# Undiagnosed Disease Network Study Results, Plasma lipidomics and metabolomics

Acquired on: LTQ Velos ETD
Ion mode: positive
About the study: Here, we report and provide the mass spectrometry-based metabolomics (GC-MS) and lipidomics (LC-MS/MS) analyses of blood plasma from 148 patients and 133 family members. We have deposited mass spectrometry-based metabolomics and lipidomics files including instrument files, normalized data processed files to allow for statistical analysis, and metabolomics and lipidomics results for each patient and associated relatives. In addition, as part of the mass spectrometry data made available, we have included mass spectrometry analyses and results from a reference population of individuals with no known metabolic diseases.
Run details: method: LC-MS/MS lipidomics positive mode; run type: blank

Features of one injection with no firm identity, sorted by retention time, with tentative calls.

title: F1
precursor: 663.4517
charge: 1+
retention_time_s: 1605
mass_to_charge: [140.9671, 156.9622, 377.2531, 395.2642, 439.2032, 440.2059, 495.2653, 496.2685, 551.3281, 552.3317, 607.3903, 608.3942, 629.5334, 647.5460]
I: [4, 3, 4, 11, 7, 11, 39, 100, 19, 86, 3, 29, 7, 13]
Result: Fragments: 551.3281 C34H48O4P+, 495.2653 C30H40O4P+, 439.2032 C26H32O4P+. [M+H]+ of C42H63O4P, probably Tris(2,4-di-tert-butylphenyl)phosphate, CC(C)(C)c1ccc(OP(=O)(Oc2ccc(C(C)(C)C)cc2C(C)(C)C)Oc2ccc(C(C)(C)C)cc2C(C)(C)C)c(C(C)(C)C)c1.

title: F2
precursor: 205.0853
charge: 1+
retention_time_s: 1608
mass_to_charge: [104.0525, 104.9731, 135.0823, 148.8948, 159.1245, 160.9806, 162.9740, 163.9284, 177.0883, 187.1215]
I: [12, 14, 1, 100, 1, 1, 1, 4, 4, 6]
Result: Ion formula probably C12H13O3+. This scan alone may not settle the call. Some main peaks are unassigned, so the spectrum may be mixed.

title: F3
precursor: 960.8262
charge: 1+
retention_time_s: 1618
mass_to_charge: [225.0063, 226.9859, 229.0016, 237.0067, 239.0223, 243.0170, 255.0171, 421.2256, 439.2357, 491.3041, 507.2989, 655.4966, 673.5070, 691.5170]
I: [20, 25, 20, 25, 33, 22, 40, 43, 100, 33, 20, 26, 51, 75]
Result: Formula: undetermined. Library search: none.

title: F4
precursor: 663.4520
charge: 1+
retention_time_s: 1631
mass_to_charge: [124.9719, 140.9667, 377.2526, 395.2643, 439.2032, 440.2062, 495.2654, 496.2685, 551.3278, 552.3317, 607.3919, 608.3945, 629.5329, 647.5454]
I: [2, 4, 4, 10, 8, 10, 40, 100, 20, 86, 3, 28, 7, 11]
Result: Fragments: 551.3278 C34H48O4P+, 495.2654 C30H40O4P+, 439.2032 C26H32O4P+. [M+H]+ of C42H63O4P, probably Tris(2,4-di-tert-butylphenyl)phosphate, CC(C)(C)c1ccc(OP(=O)(Oc2ccc(C(C)(C)C)cc2C(C)(C)C)Oc2ccc(C(C)(C)C)cc2C(C)(C)C)c(C(C)(C)C)c1.

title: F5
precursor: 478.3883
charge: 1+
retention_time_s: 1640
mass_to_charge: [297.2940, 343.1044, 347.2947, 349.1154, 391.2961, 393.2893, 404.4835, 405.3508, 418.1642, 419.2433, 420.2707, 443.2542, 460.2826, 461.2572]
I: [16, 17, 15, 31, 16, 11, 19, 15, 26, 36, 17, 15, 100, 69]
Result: Ion formula probably C29H52NO4+. Some main peaks are unassigned, so the spectrum may be mixed.

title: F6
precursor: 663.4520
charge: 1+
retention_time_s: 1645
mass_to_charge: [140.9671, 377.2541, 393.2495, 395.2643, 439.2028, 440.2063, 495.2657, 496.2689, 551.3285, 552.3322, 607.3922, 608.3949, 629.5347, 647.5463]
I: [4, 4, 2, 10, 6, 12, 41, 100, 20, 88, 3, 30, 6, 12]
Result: [M+H]+ of C42H63O4P, probably Tris(2,4-di-tert-butylphenyl)phosphate, CC(C)(C)c1ccc(OP(=O)(Oc2ccc(C(C)(C)C)cc2C(C)(C)C)Oc2ccc(C(C)(C)C)cc2C(C)(C)C)c(C(C)(C)C)c1. Likely class: Organic phosphoric acids and derivatives.
Candidates for C42H63O4P [M+H]+, with the chance of each: 0.81 Tris(2,4-di-tert-butylphenyl)phosphate, CC(C)(C)c1ccc(OP(=O)(Oc2ccc(C(C)(C)C)cc2C(C)(C)C)Oc2ccc(C(C)(C)C)cc2C(C)(C)C)c(C(C)(C)C)c1; 0.19 something else

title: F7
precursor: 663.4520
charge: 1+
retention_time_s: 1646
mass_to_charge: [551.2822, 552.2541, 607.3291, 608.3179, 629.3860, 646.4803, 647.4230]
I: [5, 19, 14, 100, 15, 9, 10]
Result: The ion is C42H64O4P+. This scan alone may not settle the call. Some main peaks are unassigned, so the spectrum may be mixed.

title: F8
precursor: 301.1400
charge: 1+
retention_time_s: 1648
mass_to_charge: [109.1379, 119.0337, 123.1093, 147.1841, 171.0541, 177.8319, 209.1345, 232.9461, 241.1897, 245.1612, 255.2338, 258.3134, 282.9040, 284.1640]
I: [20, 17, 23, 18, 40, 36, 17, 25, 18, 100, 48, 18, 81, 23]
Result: The ion is C16H22NaO4+. Another ion of the same compound would help confirm this.

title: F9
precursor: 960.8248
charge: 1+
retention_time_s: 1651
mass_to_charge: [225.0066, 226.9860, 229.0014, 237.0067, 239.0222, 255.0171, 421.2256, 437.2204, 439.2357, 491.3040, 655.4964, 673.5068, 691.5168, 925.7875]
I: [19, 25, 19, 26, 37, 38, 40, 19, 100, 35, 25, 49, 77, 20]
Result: Losses from the precursor: H2O + NH3 to 925.7875. Formula: undetermined. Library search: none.

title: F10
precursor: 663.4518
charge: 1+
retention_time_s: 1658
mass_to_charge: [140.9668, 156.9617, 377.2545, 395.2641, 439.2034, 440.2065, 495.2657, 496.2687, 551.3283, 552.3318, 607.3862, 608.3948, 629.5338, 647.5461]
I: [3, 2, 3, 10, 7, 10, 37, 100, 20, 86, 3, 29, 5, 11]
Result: Main product ions: 551.3283 C34H48O4P+, 495.2657 C30H40O4P+, 439.2034 C26H32O4P+. [M+H]+ of C42H63O4P, probably Tris(2,4-di-tert-butylphenyl)phosphate, CC(C)(C)c1ccc(OP(=O)(Oc2ccc(C(C)(C)C)cc2C(C)(C)C)Oc2ccc(C(C)(C)C)cc2C(C)(C)C)c(C(C)(C)C)c1.

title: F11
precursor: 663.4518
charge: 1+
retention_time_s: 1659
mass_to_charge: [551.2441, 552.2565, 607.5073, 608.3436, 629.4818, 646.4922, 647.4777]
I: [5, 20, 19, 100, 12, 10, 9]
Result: The ion is C42H64O4P+. This scan alone may not settle the call. Some main peaks are unassigned, so the spectrum may be mixed.

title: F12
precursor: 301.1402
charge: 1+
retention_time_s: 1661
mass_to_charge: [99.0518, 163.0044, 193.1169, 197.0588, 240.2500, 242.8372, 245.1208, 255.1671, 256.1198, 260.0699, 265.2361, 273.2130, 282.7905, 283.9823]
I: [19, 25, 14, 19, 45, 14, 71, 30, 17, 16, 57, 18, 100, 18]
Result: Losses from the precursor: CH3NO to 256.1198. Formula: undetermined. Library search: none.

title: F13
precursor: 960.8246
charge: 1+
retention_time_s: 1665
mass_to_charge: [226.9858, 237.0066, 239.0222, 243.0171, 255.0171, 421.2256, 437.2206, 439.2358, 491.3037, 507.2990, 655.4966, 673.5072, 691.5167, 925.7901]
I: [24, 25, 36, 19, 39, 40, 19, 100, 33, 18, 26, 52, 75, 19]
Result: Losses from the precursor: H2O + NH3 to 925.7901. Formula: undetermined. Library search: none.

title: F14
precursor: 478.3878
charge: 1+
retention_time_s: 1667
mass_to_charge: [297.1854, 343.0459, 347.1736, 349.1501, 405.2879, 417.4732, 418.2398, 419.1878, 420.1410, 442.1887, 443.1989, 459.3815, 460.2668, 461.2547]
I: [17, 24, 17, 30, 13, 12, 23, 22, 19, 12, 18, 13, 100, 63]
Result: Ion formula probably C29H52NO4+. This scan alone may not settle the call. Some main peaks are unassigned, so the spectrum may be mixed.

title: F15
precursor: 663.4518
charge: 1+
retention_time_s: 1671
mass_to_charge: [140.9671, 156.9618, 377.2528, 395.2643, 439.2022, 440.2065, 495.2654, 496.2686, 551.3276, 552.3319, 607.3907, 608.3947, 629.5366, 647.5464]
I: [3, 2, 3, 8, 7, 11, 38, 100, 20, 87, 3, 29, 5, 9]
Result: Fragments: 551.3276 C34H48O4P+, 495.2654 C30H40O4P+. [M+H]+ of C42H63O4P, probably Tris(2,4-di-tert-butylphenyl)phosphate, CC(C)(C)c1ccc(OP(=O)(Oc2ccc(C(C)(C)C)cc2C(C)(C)C)Oc2ccc(C(C)(C)C)cc2C(C)(C)C)c(C(C)(C)C)c1.

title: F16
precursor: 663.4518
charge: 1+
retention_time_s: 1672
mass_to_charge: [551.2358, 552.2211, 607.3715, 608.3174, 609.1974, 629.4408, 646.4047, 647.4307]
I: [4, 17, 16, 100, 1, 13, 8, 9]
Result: The ion is C42H64O4P+. This scan alone may not settle the call. Some main peaks are unassigned, so the spectrum may be mixed.

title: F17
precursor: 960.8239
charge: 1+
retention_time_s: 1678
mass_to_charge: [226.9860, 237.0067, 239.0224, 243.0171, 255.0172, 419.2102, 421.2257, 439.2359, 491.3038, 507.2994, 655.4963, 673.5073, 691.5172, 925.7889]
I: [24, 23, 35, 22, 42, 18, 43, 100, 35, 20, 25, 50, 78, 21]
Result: Losses from the precursor: H2O + NH3 to 925.7889. Formula: undetermined. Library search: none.

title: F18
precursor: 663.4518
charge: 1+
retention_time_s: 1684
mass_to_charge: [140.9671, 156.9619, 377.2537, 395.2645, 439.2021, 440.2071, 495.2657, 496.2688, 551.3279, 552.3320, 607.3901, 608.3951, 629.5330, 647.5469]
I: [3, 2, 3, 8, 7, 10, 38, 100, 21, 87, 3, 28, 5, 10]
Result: Peaks explained: 551.3279 C34H48O4P+, 495.2657 C30H40O4P+. [M+H]+ of C42H63O4P, probably Tris(2,4-di-tert-butylphenyl)phosphate, CC(C)(C)c1ccc(OP(=O)(Oc2ccc(C(C)(C)C)cc2C(C)(C)C)Oc2ccc(C(C)(C)C)cc2C(C)(C)C)c(C(C)(C)C)c1. Likely class: Organic phosphoric acids and derivatives.
Candidates for C42H63O4P [M+H]+, with the chance of each: 0.81 Tris(2,4-di-tert-butylphenyl)phosphate, CC(C)(C)c1ccc(OP(=O)(Oc2ccc(C(C)(C)C)cc2C(C)(C)C)Oc2ccc(C(C)(C)C)cc2C(C)(C)C)c(C(C)(C)C)c1; 0.19 something else

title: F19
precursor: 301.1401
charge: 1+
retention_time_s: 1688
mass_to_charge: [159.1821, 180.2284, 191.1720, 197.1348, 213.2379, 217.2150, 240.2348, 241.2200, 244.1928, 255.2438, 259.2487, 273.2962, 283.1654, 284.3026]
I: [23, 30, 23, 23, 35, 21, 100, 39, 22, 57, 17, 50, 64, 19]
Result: Ion formula probably C16H22NaO4+. This scan alone may not settle the call.

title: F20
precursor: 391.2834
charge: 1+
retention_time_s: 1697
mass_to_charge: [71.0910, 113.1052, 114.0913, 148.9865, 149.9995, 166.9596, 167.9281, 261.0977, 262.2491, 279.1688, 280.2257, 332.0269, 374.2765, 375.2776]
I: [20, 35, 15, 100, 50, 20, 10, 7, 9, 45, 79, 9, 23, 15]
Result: Ion formula probably C24H39O4+. This scan alone may not settle the call. Some main peaks are unassigned, so the spectrum may be mixed.

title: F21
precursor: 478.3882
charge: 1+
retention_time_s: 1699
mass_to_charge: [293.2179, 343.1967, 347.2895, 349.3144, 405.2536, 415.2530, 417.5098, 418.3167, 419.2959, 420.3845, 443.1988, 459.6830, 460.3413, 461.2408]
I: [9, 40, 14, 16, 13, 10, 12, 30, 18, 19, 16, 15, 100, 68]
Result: Ion formula probably C29H52NO4+. This scan alone may not settle the call. Some main peaks are unassigned, so the spectrum may be mixed.

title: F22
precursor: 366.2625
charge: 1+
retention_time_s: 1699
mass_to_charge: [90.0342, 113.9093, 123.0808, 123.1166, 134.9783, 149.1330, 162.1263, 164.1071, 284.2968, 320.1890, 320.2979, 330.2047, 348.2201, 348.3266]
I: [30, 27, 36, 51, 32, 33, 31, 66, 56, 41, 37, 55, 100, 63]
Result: Ion formula probably C21H36NO4+. This scan alone may not settle the call.

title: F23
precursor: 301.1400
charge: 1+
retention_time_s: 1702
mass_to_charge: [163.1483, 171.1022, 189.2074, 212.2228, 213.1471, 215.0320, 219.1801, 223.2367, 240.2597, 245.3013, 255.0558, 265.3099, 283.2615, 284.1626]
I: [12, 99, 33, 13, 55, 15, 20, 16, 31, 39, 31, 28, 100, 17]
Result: By mass alone: 171.1022 C9H15O3+, 163.1483 C12H19+. Formula: undetermined. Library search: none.

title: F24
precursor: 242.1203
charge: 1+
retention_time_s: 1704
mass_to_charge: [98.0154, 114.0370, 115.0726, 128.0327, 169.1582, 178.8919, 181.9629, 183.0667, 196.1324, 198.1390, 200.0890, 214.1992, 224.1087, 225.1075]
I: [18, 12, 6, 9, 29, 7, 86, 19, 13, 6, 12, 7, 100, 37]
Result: Fragment formulas: 224.1087 C12H18NOS+, 196.1324 C11H18NO2+, 114.0370 C5H8NS+. Ion formula probably C12H20NO2S+. Some main peaks are unassigned, so the spectrum may be mixed.

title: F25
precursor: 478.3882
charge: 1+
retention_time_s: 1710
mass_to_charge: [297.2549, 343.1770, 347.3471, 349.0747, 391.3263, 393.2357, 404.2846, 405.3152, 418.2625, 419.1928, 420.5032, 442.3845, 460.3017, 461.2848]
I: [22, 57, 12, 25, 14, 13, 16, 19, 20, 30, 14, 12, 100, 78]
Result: The ion is C29H52NO4+. This scan alone may not settle the call. Some main peaks are unassigned, so the spectrum may be mixed.

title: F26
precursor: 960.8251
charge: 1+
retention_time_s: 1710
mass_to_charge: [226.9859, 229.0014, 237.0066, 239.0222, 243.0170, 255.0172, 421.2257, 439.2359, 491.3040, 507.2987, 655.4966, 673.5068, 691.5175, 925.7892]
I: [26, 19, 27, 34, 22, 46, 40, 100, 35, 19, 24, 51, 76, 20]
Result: Losses from the precursor: H2O + NH3 to 925.7892. Ion formula probably C57H111NNaO8+. Another ion of the same compound would help confirm this.

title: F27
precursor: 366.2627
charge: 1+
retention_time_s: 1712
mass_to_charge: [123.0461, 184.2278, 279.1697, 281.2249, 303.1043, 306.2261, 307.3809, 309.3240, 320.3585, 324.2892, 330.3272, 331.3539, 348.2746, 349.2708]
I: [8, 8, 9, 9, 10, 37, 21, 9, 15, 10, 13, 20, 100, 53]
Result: Ion formula probably C21H36NO4+. This scan alone may not settle the call. Some main peaks are unassigned, so the spectrum may be mixed.

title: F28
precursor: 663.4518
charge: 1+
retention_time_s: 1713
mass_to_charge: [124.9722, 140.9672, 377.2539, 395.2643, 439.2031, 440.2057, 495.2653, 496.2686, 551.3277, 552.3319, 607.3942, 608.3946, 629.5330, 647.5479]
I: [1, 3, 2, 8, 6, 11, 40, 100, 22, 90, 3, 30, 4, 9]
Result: Fragment formulas: 551.3277 C34H48O4P+, 495.2653 C30H40O4P+, 439.2031 C26H32O4P+. [M+H]+ of C42H63O4P, probably Tris(2,4-di-tert-butylphenyl)phosphate, CC(C)(C)c1ccc(OP(=O)(Oc2ccc(C(C)(C)C)cc2C(C)(C)C)Oc2ccc(C(C)(C)C)cc2C(C)(C)C)c(C(C)(C)C)c1.

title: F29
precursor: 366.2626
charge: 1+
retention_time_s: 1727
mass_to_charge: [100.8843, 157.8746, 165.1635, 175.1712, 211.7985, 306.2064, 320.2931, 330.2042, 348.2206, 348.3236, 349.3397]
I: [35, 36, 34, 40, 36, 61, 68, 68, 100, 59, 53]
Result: Ion formula probably C21H36NO4+. This scan alone may not settle the call.
